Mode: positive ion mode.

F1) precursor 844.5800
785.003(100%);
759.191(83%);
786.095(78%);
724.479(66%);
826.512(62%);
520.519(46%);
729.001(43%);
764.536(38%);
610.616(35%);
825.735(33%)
Best ion formula, uncertain: C49H83NO8P+. A better scan would help confirm this. RT = 14.2 min

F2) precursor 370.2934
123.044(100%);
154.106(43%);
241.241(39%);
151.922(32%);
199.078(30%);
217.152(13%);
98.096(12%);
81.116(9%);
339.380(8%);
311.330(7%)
Best ion formula, uncertain: C21H40NO4+. RT = 14.1 min

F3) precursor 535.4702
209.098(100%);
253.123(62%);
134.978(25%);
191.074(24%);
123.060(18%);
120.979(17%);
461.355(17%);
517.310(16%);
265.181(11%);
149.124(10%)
The ion is C34H63O4+. A better scan would help confirm this. RT = 13.6 min

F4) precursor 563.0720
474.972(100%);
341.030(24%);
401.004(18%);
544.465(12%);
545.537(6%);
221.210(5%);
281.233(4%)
Reads as siloxane background ion. A better scan would help confirm this. RT = 13.9 min

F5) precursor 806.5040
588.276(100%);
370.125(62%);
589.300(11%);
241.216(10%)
Best ion formula, uncertain: C48H69N3NaO6+. A better scan would help confirm this. RT = 14.2 min

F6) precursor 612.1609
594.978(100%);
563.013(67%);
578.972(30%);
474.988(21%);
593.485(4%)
Reads as siloxane background ion. A better scan would help confirm this. RT = 13.8 min

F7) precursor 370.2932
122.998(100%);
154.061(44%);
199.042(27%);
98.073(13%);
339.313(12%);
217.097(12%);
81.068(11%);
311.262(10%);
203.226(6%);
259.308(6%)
Best ion formula, uncertain: C21H40NO4+. RT = 13.7 min

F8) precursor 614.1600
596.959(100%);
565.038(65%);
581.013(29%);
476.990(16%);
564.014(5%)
Reads as siloxane background ion. A better scan would help confirm this. RT = 13.9 min

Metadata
Organism or sample type: Homo sapiens
Instrument: LTQ Velos ETD
Clinical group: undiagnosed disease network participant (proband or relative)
Method: LC-MS/MS lipidomics positive mode
Material: blood plasma
Data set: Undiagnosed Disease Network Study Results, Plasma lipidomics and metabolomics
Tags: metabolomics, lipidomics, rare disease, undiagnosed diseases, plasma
